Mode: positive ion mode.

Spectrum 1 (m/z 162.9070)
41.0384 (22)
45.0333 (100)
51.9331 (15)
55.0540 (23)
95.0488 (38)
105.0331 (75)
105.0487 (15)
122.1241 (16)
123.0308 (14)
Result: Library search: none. Formula: undetermined. Eluted at 12.5 min. Energy setting: 35.

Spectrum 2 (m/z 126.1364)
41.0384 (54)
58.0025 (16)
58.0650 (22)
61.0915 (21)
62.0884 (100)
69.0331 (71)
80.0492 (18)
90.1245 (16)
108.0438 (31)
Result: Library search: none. Formula: undetermined. Eluted at 12.5 min. Energy setting: 35.

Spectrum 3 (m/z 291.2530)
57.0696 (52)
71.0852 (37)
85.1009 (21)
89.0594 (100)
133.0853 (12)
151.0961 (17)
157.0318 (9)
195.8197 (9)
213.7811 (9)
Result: [M+H]+ of C16H34O4; probably 2-[2-(2-decoxyethoxy)ethoxy]ethanol, CCCCCCCCCCOCCOCCOCCO or a near isomer. Likely class: Organooxygen compounds. Estimated probability 0.72. Eluted at 12.5 min. Energy setting: 35.
Structure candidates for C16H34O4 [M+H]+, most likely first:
- 72% 2-[2-(2-decoxyethoxy)ethoxy]ethanol, CCCCCCCCCCOCCOCCOCCO
- 28% something else
Peak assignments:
- 57.0696 C4H9+
- 71.0852 C5H11+
- 85.1009 C6H13+
- 151.0961 C6H15O4+ (C10H20 lost)

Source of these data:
Organism or sample type: Homo sapiens
Mass spectrometer: Thermo Orbitrap Fusion Lumos Tribrid
This injection: clinical group: leukemia, long-term responder to CD19 CAR T therapy; method: HILIC positive; treatment: CD19 CAR T cell therapy; material: bone marrow serum; time: day 28 after CAR T infusion; outcome: Long-term responders
Study: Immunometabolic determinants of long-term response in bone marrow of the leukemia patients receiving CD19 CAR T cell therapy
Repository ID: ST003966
